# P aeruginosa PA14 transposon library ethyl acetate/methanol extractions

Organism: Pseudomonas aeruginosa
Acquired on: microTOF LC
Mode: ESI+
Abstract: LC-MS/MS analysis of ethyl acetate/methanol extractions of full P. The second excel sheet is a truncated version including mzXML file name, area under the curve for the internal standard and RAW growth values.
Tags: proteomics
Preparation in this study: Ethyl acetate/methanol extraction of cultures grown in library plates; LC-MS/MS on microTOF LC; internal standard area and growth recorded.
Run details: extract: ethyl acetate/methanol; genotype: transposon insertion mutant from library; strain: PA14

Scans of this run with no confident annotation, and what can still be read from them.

Spectrum(title=1, parent_mz=288.1980, rt_s=228, mz_values=[146.0645,159.0683,160.0770,172.0773,173.1020,183.0666,184.0783,186.0813,198.0930,199.0970,270.1876,271.1970,286.1844,288.1995], intensity_values=[51,518,74,96,59,73,198,53,60,78,999,91,219,229], ann=["","","C10H10NO+","C11H10NO+","","","","","","","C18H24NO+ (H2O lost)","","",""])
Annotation: Best ion formula, uncertain: C18H26NO2+. This scan alone may not settle the call. Estimated probability 0.65.

Spectrum(title=2, parent_mz=244.1715, rt_s=232, mz_values=[130.0641,158.0578,159.0682,160.0704,168.0793,172.0761,173.0809,174.0820,184.0814,185.0742,186.0909,198.0904,242.1497,244.1708], intensity_values=[28,49,328,67,26,186,26,26,52,40,23,22,117,999], ann=["C9H8N+","","","","","C11H10NO+ from *CCc1cc(=O)c2ccccc2[nH]1","","","","","C12H12NO+ from *CCCc1cc(=O)c2ccccc2[nH]1","","","C16H22NO+ precursor"])
Annotation: [M+H]+ of C16H21NO, probably HHQ, CCCCCCCc1cc(=O)c2ccccc2[nH]1. This scan alone may not settle the call. Estimated probability 0.75.
Ranked candidates for C16H21NO [M+H]+: HHQ, CCCCCCCc1cc(=O)c2ccccc2[nH]1, p=0.75; other, p=0.25

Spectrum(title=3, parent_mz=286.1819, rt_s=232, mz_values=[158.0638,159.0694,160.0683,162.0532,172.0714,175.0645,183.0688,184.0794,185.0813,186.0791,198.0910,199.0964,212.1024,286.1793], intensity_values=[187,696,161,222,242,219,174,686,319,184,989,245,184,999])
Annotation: Ion C18H24NO2+, likely [M+H]+ of C18H23NO2; structure open.

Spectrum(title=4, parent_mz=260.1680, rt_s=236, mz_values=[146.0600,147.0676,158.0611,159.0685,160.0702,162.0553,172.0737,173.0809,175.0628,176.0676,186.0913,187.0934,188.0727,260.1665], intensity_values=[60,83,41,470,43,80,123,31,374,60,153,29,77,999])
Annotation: Likely calcium adduct ion: CaC15H26N+. Estimated probability 0.70.

Spectrum(title=5, parent_mz=286.1820, rt_s=236, mz_values=[146.0581,159.0690,172.0754,173.0876,175.0611,184.0780,185.0788,186.0874,188.0721,196.0769,198.0888,199.0955,270.1913,286.1779], intensity_values=[90,559,214,82,89,322,107,95,150,76,271,155,145,999], ann=["C9H8NO+","","C11H10NO+","","","","","","C11H10NO2+ (C7H14 lost)","","","","","C18H24NO2+ precursor"])
Annotation: [M+H]+ of C18H23NO2; best candidate, uncertain: 1-hydroxy-2-(non-1-en-1-yl)quinolin-4-one, CCCCCCCC=Cc1cc(=O)c2ccccc2n1O. Estimated probability 0.51.
Ranked candidates for C18H23NO2 [M+H]+: 1-hydroxy-2-(non-1-en-1-yl)quinolin-4-one, CCCCCCCC=Cc1cc(=O)c2ccccc2n1O, p=0.51; CCCCCC=CCc1c(C)c(O)c2ccccc2[n+]1[O-], p=0.17; other, p=0.32

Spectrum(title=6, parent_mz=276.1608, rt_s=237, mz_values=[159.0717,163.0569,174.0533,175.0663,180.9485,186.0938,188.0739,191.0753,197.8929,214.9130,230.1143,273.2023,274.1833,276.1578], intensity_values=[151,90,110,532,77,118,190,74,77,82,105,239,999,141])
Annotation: Best ion formula, uncertain: C16H22NO3+. This scan alone may not settle the call. Some main peaks are unassigned, so the spectrum may be mixed.

Spectrum(title=7, parent_mz=304.1929, rt_s=238, mz_values=[130.0660,134.0598,158.0603,159.0717,174.0630,176.0699,184.0751,198.0905,199.0912,269.9140,286.1807,287.1837,302.1736,304.1898], intensity_values=[109,83,213,139,116,189,178,143,83,120,999,235,90,205], ann=["C9H8N+","C8H8NO+","C10H8NO+","","","C10H10NO2+","","","","","C18H24NO2+ (H2O lost)","","","C18H26NO3+ precursor"])
Annotation: Best ion formula, uncertain: C18H26NO3+. Estimated probability 0.65.

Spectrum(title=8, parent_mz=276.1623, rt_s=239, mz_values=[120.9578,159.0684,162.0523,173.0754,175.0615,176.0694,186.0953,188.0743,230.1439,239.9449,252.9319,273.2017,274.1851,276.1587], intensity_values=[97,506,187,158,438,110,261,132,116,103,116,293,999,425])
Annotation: Best ion formula, uncertain: C16H22NO3+. This scan alone may not settle the call. Some main peaks are unassigned, so the spectrum may be mixed.

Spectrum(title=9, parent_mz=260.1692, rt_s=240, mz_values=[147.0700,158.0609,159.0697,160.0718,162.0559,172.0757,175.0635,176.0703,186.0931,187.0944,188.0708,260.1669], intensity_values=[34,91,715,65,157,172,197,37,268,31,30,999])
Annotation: Likely calcium adduct ion: CaC15H26N+. Estimated probability 0.70.

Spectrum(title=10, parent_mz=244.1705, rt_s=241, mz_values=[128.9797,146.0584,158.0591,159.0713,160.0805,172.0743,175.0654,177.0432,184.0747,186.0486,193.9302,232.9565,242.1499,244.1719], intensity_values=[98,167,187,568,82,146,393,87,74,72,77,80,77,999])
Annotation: Best ion formula, uncertain: C16H22NO+.

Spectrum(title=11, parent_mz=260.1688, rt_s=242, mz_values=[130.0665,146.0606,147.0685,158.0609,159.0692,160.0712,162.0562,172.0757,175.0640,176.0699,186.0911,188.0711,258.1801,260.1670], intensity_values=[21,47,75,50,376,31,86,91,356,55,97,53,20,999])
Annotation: Likely calcium adduct ion: CaC15H26N+. Estimated probability 0.70.

Spectrum(title=12, parent_mz=286.1825, rt_s=243, mz_values=[147.0693,156.0805,159.0696,162.0557,172.0751,173.0813,175.0610,176.0697,183.0680,184.0777,185.0823,186.0786,198.0952,286.1806], intensity_values=[140,135,780,250,395,135,246,225,141,311,151,151,434,999], ann=["","C11H10N+","","C9H8NO2+","C11H10NO+","","","C10H10NO2+","","C12H10NO+","","","","C18H24NO2+ precursor"])
Annotation: [M+H]+ of C18H23NO2; best candidate, uncertain: 1-hydroxy-2-(non-1-en-1-yl)quinolin-4-one, CCCCCCCC=Cc1cc(=O)c2ccccc2n1O. Estimated probability 0.56.
Ranked candidates for C18H23NO2 [M+H]+: 1-hydroxy-2-(non-1-en-1-yl)quinolin-4-one, CCCCCCCC=Cc1cc(=O)c2ccccc2n1O, p=0.56; CCCCCC=CCc1c(C)c(O)c2ccccc2[n+]1[O-], p=0.17; other, p=0.27

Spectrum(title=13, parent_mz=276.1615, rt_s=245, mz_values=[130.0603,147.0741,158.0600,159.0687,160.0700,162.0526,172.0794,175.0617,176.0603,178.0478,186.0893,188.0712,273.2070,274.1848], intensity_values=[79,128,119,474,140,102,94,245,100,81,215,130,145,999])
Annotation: Best ion formula, uncertain: C16H22NO3+. This scan alone may not settle the call.

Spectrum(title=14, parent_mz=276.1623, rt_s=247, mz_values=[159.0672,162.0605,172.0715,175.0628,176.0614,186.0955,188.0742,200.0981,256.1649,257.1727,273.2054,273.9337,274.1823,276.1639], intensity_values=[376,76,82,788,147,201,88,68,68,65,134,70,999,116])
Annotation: Best ion formula, uncertain: C16H22NO3+. This scan alone may not settle the call.

Spectrum(title=15, parent_mz=276.1618, rt_s=249, mz_values=[146.0579,147.0676,159.0675,160.0672,172.0757,175.0636,176.0728,186.0930,187.0959,188.0691,202.0819,273.2029,274.1819,276.1624], intensity_values=[79,110,276,122,147,638,82,156,69,82,100,87,999,147], ann=["","","","","C11H10NO+","","","C12H12NO+ (C4H10O2 lost)","","C11H10NO2+ (C5H12O lost)","","","","C16H22NO3+ precursor"])
Annotation: Ion C16H22NO3+, likely [M+H]+ of C16H21NO3; structure open. This scan alone may not settle the call. Estimated probability 0.77.
Ranked candidates: 2-heptyl-1,3-dihydroxyquinolin-4-one, CCCCCCCc1c(O)c(=O)c2ccccc2n1O as [M+H]+, p=0.11; 1-hydroxy-2-(7-hydroxyheptyl)quinolin-1-ium-4-ol, OCCCCCCCc1cc(O)c2ccccc2[n+]1O as [M+H]+, p=0.09; 3-hydroxy-2-(7-hydroxyheptyl)-1H-quinolin-4-one, OCCCCCCCc1nc2ccccc2c(O)c1O as [M+H]+ (in silico), p=0.09; other, p=0.71

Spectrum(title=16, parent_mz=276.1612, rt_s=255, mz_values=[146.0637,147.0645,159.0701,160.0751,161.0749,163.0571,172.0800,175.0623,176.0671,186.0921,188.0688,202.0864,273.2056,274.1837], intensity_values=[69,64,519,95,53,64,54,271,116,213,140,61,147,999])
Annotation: Best ion formula, uncertain: C16H22NO3+. This scan alone may not settle the call. Some main peaks are unassigned, so the spectrum may be mixed.

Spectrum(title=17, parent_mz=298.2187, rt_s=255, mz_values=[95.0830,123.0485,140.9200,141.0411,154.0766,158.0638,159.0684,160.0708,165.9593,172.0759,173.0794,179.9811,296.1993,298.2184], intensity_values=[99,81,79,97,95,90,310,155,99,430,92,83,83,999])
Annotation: Ion C20H28NO+, likely [M+H]+ of C20H27NO; structure open.

Spectrum(title=18, parent_mz=276.1622, rt_s=257, mz_values=[130.0672,158.0602,159.0687,160.0707,162.0556,172.0745,173.0755,175.0643,176.0675,186.0912,188.0756,273.2044,274.1821,276.1624], intensity_values=[49,112,594,113,71,139,70,409,56,215,57,228,999,92], ann=["","C10H8NO+","","","C9H8NO2+","C11H10NO+","","","","C12H12NO+ (C4H10O2 lost)","","","","C16H22NO3+ precursor"])
Annotation: Best ion formula, uncertain: C16H22NO3+. This scan alone may not settle the call. Estimated probability 0.80.
Ranked candidates: 2-heptyl-1,3-dihydroxyquinolin-4-one, CCCCCCCc1c(O)c(=O)c2ccccc2n1O as [M+H]+, p=0.10; 1-hydroxy-2-(7-hydroxyheptyl)quinolin-1-ium-4-ol, OCCCCCCCc1cc(O)c2ccccc2[n+]1O as [M+H]+, p=0.08; 3-hydroxy-2-(7-hydroxyheptyl)-1H-quinolin-4-one, OCCCCCCCc1nc2ccccc2c(O)c1O as [M+H]+ (in silico), p=0.08; other, p=0.74

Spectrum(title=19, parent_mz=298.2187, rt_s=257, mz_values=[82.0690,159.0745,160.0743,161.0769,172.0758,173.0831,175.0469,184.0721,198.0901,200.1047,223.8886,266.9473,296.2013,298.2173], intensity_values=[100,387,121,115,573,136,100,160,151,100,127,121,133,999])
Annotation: Best ion formula, uncertain: C20H28NO+. This scan alone may not settle the call.

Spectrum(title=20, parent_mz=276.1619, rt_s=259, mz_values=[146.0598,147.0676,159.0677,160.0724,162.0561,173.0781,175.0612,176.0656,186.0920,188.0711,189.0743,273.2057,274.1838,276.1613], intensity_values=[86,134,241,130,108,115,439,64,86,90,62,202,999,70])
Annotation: Best ion formula, uncertain: C16H22NO3+. This scan alone may not settle the call. Some main peaks are unassigned, so the spectrum may be mixed.

Spectrum(title=21, parent_mz=260.1680, rt_s=263, mz_values=[146.0615,147.0679,175.0636,176.0661,188.0706,189.0778,260.1667], intensity_values=[51,97,477,54,85,21,999], ann=["C9H8NO+","","","","C11H10NO2+ (C5H12 lost)","","C16H22NO2+ precursor"])
Annotation: Ion C16H22NO2+, likely [M+H]+ of C16H21NO2; structure open. Estimated probability 0.79.
Ranked candidates for C16H21NO2 [M+H]+: 2-heptyl-3-hydroxy-4(1H)-Quinolone, CCCCCCCc1nc2ccccc2c(O)c1O, p=0.26; other, p=0.74

Spectrum(title=22, parent_mz=298.2189, rt_s=266, mz_values=[146.9994,159.0691,160.0743,162.0493,172.0755,173.0832,175.0616,176.0665,186.0909,210.0961,212.1056,266.9475,269.9238,296.1992], intensity_values=[109,804,100,121,999,233,200,103,197,147,133,100,103,259], ann=["","","","","C11H10NO+","","","","C12H12NO+","","C14H14NO+ (C6H14 lost)","","",""])
Annotation: Ion C20H28NO+, likely [M+H]+ of C20H27NO; structure open. Estimated probability 0.83.
Ranked candidates for C20H27NO [M+H]+: 2-[(Z)-undec-4-enyl]-1H-quinolin-4-one, CCCCCCC=CCCCc1cc(=O)c2ccccc2[nH]1, p=0.31; 3-ethyl-2-non-1-enyl-1H-quinolin-4-one, CCCCCCCC=Cc1[nH]c2ccccc2c(=O)c1CC, p=0.05; 2-undec-3-enyl-1H-quinolin-4-one, CCCCCCCC=CCCc1cc(=O)c2ccccc2[nH]1, p=0.04; other, p=0.60

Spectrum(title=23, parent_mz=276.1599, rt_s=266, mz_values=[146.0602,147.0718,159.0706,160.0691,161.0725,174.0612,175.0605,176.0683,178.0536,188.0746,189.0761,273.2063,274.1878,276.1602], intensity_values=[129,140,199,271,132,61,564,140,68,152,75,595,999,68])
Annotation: Ion C16H22NO3+, likely [M+H]+ of C16H21NO3; structure open. Some main peaks are unassigned, so the spectrum may be mixed.

Spectrum(title=24, parent_mz=298.2181, rt_s=268, mz_values=[159.0677,160.0771,172.0743,173.0816,184.0780,185.0807,197.0867,198.0902,216.1013,218.9026,237.9146,243.9596,296.1980,298.2162], intensity_values=[745,126,711,213,85,151,156,64,92,58,71,58,173,999], ann=["","C10H10NO+","C11H10NO+","","","","","","","","","","","C20H28NO+ precursor"])
Annotation: Tentatively CCCCCCCCC=CCc1cc(=O)c2ccccc2[nH]1 or a related isomer (C20H27NO, [M+H]+). Likely class: Quinolines and derivatives. Estimated probability 0.63.
Ranked candidates for C20H27NO [M+H]+: CCCCCCCCC=CCc1cc(=O)c2ccccc2[nH]1, p=0.49; 2-[(E)-dec-1-enyl]-1-methylquinolin-4-one, CCCCCCCCC=Cc1cc(=O)c2ccccc2n1C, p=0.06; 2-octyl-1-prop-1-enylquinolin-4-one, CC=Cn1c(CCCCCCCC)cc(=O)c2ccccc21, p=0.04; other, p=0.41

Spectrum(title=25, parent_mz=284.2025, rt_s=272, mz_values=[130.0605,146.0601,159.0683,160.0722,172.0755,173.0839,175.0631,183.0657,184.0747,186.0574,198.0917,200.1073,212.1112,284.2013], intensity_values=[119,131,999,238,341,102,199,93,125,239,345,96,123,882], ann=["","C9H8NO+","","","C11H10NO+","","","","C12H10NO+","","C13H12NO+ (C6H14 lost)","C13H14NO+ (C6H12 lost)","","C19H26NO+ precursor"])
Annotation: Ion C19H26NO+, likely [M+H]+ of C19H25NO; structure open. Likely class: Quinolines and derivatives. Estimated probability 0.86.
Ranked candidates for C19H25NO [M+H]+: CCCCCCCCC=Cc1cc(=O)c2ccccc2[nH]1 (in silico), p=0.13; 3-methyl-2-[(E)-non-1-enyl]-1H-quinolin-4-one, CCCCCCCC=Cc1[nH]c2ccccc2c(=O)c1C, p=0.03; other, p=0.84

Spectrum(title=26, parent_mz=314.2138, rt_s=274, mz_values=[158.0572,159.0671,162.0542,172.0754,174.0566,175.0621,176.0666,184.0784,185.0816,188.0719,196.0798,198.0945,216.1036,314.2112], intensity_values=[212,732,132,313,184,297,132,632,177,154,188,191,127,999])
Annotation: Ion C20H28NO2+, likely [M+H]+ of C20H27NO2; structure open.

Spectrum(title=27, parent_mz=260.1672, rt_s=276, mz_values=[146.0609,147.0682,175.0637,176.0672,186.0558,188.0727,189.0763,258.1504,260.1665], intensity_values=[58,117,445,49,61,79,21,19,999], ann=["C9H8NO+","","","","","C11H10NO2+ (C5H12 lost)","","","C16H22NO2+ precursor"])
Annotation: Ion C16H22NO2+, likely [M+H]+ of C16H21NO2; structure open. Estimated probability 0.79.
Ranked candidates for C16H21NO2 [M+H]+: 2-heptyl-3-hydroxy-4(1H)-Quinolone, CCCCCCCc1nc2ccccc2c(O)c1O, p=0.39; other, p=0.61

Spectrum(title=28, parent_mz=298.2187, rt_s=276, mz_values=[130.0679,159.0683,160.0734,172.0758,173.0819,184.0752,185.0822,198.0928,210.0909,296.2017,298.2184], intensity_values=[24,534,55,471,75,53,24,39,33,120,999], ann=["","","","C11H10NO+","","C12H10NO+","","C13H12NO+","","","C20H28NO+ precursor"])
Annotation: Tentatively CCCCCCCCC=CCc1cc(=O)c2ccccc2[nH]1 or a related isomer (C20H27NO, [M+H]+). Estimated probability 0.51.
Ranked candidates for C20H27NO [M+H]+: CCCCCCCCC=CCc1cc(=O)c2ccccc2[nH]1, p=0.51; 2-[(E)-dec-1-enyl]-1-methylquinolin-4-one, CCCCCCCCC=Cc1cc(=O)c2ccccc2n1C, p=0.06; 2-octyl-1-prop-1-enylquinolin-4-one, CC=Cn1c(CCCCCCCC)cc(=O)c2ccccc21, p=0.04; other, p=0.39

Spectrum(title=29, parent_mz=298.2196, rt_s=278, mz_values=[158.0609,159.0685,160.0745,172.0768,173.0834,183.0677,184.0768,185.0856,186.0908,198.0916,210.0908,296.1992,298.2188], intensity_values=[38,518,79,552,100,23,75,24,38,61,30,77,999], ann=["C10H8NO+","","","C11H10NO+","","","C12H10NO+","","C12H12NO+","C13H12NO+","","","C20H28NO+ precursor"])
Annotation: Tentatively CCCCCCCCC=CCc1cc(=O)c2ccccc2[nH]1 or a related isomer (C20H27NO, [M+H]+). Likely class: Quinolines and derivatives. This scan alone may not settle the call. Estimated probability 0.60.
Ranked candidates for C20H27NO [M+H]+: CCCCCCCCC=CCc1cc(=O)c2ccccc2[nH]1, p=0.43; 2-[(E)-dec-1-enyl]-1-methylquinolin-4-one, CCCCCCCCC=Cc1cc(=O)c2ccccc2n1C, p=0.04; 2-octyl-1-prop-1-enylquinolin-4-one, CC=Cn1c(CCCCCCCC)cc(=O)c2ccccc21, p=0.04; other, p=0.49
